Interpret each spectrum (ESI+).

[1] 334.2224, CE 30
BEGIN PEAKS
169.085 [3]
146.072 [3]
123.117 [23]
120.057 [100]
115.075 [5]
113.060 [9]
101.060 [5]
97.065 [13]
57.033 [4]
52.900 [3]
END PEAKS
Likely formula C16H28O6 ([M+NH4]+, ion C16H32NO6+). Confidence 0.72. The spectrum may be mixed. RT 125 s.

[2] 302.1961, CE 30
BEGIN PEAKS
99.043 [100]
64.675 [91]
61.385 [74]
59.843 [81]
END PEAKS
The ion is C15H28NO5+. A better scan would help confirm this. The spectrum may be mixed. RT 125 s.

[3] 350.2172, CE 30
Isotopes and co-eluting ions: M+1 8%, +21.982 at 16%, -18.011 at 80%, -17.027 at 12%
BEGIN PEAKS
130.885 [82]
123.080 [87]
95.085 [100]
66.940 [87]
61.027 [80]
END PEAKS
The ion is C16H32NO7+. A better scan would help confirm this. Some main peaks are unassigned, so the spectrum may be mixed. RT 125 s.

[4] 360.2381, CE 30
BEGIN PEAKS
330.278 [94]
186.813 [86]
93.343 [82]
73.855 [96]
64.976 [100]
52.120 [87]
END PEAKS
Best ion formula, uncertain: C18H34NO6+. A better scan would help confirm this. Some main peaks are unassigned, so the spectrum may be mixed. The spectrum may be mixed. RT 125 s.

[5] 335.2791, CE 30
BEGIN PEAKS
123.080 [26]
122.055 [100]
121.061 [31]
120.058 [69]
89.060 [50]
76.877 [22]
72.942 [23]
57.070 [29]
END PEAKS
Best ion formula, uncertain: C18H39O5+. A better scan would help confirm this. The spectrum may be mixed. RT 125 s.

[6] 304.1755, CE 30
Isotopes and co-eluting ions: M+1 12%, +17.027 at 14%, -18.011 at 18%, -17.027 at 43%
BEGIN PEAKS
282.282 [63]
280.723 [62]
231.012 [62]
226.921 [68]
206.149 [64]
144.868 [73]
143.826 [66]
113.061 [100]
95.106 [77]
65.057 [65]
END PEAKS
Best ion formula, uncertain: C14H26NO6+. A better scan would help confirm this. Some main peaks are unassigned, so the spectrum may be mixed. RT 125 s.

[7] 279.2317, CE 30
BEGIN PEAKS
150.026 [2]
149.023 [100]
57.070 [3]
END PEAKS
The ion is C18H31O2+. Another ion of the same compound would help confirm this. Some main peaks are unassigned, so the spectrum may be mixed. The spectrum may be mixed. RT 125 s.

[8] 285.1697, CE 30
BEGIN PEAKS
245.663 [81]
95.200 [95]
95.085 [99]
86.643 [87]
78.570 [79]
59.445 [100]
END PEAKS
Best ion formula, uncertain: C15H25O5+. Another ion of the same compound would help confirm this. Some main peaks are unassigned, so the spectrum may be mixed. The spectrum may be mixed. RT 126 s.

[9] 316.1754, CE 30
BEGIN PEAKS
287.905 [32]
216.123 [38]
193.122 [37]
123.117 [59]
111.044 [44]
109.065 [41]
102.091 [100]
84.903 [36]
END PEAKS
Best ion formula, uncertain: C15H26NO6+. Confidence 0.81. The spectrum may be mixed. RT 126 s.

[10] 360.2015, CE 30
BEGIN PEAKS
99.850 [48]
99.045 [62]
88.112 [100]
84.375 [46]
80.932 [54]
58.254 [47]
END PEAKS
Best ion formula, uncertain: C17H30NO7+. A better scan would help confirm this. Some main peaks are unassigned, so the spectrum may be mixed. The spectrum may be mixed. RT 127 s.

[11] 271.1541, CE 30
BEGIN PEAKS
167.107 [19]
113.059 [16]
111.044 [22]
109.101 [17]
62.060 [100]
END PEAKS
Best ion formula, uncertain: C14H23O5+. Another ion of the same compound would help confirm this. The spectrum may be mixed. RT 127 s.

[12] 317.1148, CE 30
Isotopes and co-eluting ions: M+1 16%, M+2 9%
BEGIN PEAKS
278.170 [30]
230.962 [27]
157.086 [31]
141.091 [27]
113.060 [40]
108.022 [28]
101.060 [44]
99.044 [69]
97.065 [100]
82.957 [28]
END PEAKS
[M+K]+ of C16H22O4; a weak lead is Dibutyl phthalate, CCCCOC(=O)c1ccccc1C(=O)OCCCC or something close to it. Another ion of the same compound would help confirm this. Confidence 0.52. RT 127 s.

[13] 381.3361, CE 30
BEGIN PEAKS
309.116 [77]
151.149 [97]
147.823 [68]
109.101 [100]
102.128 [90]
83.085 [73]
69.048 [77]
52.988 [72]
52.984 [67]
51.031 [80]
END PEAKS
The ion is C24H45O3+. A better scan would help confirm this. Some main peaks are unassigned, so the spectrum may be mixed. The spectrum may be mixed. RT 127 s.

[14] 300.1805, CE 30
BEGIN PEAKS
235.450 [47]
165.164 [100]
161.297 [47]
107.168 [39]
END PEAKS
Best ion formula, uncertain: C15H26NO5+. A better scan would help confirm this. Some main peaks are unassigned, so the spectrum may be mixed. The spectrum may be mixed. RT 127 s.

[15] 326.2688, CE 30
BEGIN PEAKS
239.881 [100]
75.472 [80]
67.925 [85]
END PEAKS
The ion is C19H36NO3+. A better scan would help confirm this. Some main peaks are unassigned, so the spectrum may be mixed. The spectrum may be mixed. RT 127 s.

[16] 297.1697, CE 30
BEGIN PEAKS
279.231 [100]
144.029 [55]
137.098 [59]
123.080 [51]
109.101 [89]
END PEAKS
Best ion formula, uncertain: C16H25O5+. Another ion of the same compound would help confirm this. Some main peaks are unassigned, so the spectrum may be mixed. The spectrum may be mixed. RT 127 s.

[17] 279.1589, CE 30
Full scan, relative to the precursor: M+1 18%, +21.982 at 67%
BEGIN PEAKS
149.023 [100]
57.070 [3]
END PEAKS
[M+H]+ of C16H22O4; a weak lead is Dibutyl phthalate, CCCCOC(=O)c1ccccc1C(=O)OCCCC or something close to it. Likely class: Benzene and substituted derivatives. Confidence 0.55. RT 127 s.
Possible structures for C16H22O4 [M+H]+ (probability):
Dibutyl phthalate, CCCCOC(=O)c1ccccc1C(=O)OCCCC, p=55%
Diisobutyl phthalate, CC(C)COC(=O)c1ccccc1C(=O)OCC(C)C, p=11%
something else, p=34%

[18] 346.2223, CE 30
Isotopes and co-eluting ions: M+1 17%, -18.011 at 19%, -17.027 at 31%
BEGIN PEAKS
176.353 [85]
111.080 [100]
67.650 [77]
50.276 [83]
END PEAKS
The ion is C17H32NO6+. A better scan would help confirm this. Some main peaks are unassigned, so the spectrum may be mixed. RT 128 s.

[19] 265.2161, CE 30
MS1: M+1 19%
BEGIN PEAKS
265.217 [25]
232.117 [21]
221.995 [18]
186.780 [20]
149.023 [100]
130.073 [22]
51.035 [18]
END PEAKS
Best ion formula, uncertain: C17H29O2+. A better scan would help confirm this. Some main peaks are unassigned, so the spectrum may be mixed. RT 128 s.

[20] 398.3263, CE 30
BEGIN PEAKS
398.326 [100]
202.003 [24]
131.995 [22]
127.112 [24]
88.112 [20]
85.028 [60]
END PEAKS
Best ion formula, uncertain: C23H44NO4+. Confidence 0.82. The spectrum may be mixed. RT 128 s.

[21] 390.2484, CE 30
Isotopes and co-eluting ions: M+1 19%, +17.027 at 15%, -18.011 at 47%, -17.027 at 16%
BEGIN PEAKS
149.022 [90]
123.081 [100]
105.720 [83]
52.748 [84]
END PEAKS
Best ion formula, uncertain: C19H36NO7+. A better scan would help confirm this. Confidence 0.70. RT 128 s.
Possible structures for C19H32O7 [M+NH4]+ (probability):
OCCOCCOCCOCCOCCOCCOCc1ccccc1, p=33%
something else, p=67%

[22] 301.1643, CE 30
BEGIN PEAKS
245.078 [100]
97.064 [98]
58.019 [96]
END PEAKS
Best ion formula, uncertain: C15H25O6+. A better scan would help confirm this. The spectrum may be mixed. RT 128 s.

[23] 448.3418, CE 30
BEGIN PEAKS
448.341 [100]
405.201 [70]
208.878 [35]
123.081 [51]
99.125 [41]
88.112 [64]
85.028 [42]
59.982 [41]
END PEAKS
The ion is C27H46NO4+. A better scan would help confirm this. The spectrum may be mixed. RT 128 s.

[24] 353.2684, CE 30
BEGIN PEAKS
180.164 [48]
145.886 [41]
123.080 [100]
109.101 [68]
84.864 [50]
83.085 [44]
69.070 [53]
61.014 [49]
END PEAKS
Best ion formula, uncertain: C21H37O4+. Confidence 0.73. The spectrum may be mixed. RT 128 s.

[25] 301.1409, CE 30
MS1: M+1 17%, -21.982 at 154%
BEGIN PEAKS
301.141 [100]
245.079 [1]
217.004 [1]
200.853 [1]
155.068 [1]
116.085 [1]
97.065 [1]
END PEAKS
Precursor loses C4H8 to 245.079. The ion is C16H22NaO4+. RT 129 s.

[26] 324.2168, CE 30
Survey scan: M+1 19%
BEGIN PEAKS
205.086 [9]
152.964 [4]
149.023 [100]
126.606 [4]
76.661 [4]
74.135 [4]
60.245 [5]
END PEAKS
The ion is C18H30NO4+. Confidence 0.95. RT 129 s.
Possible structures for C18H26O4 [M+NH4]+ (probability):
Dipentyl phthalate, CCCCCOC(=O)c1ccccc1C(=O)OCCCCC, p=14%
something else, p=86%

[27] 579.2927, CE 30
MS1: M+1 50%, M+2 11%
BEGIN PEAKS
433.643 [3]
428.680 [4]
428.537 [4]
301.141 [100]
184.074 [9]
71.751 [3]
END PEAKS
The ion is C32H44NaO8+. Confidence 0.95. RT 129 s.

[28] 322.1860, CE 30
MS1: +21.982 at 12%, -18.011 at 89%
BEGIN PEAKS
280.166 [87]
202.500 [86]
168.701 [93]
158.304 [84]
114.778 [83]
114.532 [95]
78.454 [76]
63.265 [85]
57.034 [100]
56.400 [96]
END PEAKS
Best ion formula, uncertain: C14H28NO7+. A better scan would help confirm this. Some main peaks are unassigned, so the spectrum may be mixed. RT 130 s.

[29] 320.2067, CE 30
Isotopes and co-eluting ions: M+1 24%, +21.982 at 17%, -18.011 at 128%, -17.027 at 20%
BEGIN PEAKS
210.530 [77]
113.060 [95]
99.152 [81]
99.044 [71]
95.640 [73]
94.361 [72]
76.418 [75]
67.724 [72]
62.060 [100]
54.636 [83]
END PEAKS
The ion is C15H30NO6+. Some main peaks are unassigned, so the spectrum may be mixed. RT 130 s.

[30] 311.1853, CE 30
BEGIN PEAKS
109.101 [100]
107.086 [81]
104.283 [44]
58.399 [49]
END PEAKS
Best ion formula, uncertain: C17H27O5+. A better scan would help confirm this. Confidence 0.83. The spectrum may be mixed. RT 130 s.

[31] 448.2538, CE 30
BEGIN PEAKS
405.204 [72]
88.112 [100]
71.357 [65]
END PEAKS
The ion is C21H38NO9+. A better scan would help confirm this. The spectrum may be mixed. RT 130 s.

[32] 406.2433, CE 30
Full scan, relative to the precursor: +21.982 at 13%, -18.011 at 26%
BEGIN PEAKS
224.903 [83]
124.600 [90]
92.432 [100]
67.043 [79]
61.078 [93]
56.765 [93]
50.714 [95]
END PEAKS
Best ion formula, uncertain: C19H36NO8+. A better scan would help confirm this. Some main peaks are unassigned, so the spectrum may be mixed. RT 131 s.

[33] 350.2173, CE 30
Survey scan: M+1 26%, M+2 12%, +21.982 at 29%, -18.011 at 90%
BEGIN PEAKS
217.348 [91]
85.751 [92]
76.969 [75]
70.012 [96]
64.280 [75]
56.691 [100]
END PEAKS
The ion is C16H32NO7+. A better scan would help confirm this. Some main peaks are unassigned, so the spectrum may be mixed. RT 131 s.

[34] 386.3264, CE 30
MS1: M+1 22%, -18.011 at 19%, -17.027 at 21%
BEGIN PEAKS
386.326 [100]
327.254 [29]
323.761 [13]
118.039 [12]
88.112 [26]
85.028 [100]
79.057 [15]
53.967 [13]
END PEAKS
Best ion formula, uncertain: C22H44NO4+. Confidence 0.90. RT 131 s.

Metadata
Sample origin: Caenorhabditis elegans
Instrument: Thermo Orbitrap ID-X Tribrid
Study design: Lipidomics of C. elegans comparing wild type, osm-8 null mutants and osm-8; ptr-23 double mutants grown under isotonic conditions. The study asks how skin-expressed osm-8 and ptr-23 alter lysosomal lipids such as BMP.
Material: whole worms (day 1 adults)
Medium: NGM plates with OP50, 51 mM NaCl
Time: day 1 adult
Method: positive mode lipidomics, C18
Genotype: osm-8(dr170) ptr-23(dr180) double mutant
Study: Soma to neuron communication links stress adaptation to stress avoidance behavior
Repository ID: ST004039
